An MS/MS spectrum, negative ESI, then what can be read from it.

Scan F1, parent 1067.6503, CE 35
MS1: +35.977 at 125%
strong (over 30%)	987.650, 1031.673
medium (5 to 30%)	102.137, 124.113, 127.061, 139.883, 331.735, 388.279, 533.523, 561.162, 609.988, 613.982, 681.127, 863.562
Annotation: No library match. No formula scored well. Precursor loses HCl to 1031.673. Observed at 4.9 min.

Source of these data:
Instrument: Obitrap ID-X Tribrid
Study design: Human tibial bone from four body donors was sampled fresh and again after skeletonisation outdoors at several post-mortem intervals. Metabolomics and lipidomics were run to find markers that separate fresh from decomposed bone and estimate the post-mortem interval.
Run type: pooled QC
Method: HILIC, negative ESI, metabolomics
This injection: material: Bone
Dataset: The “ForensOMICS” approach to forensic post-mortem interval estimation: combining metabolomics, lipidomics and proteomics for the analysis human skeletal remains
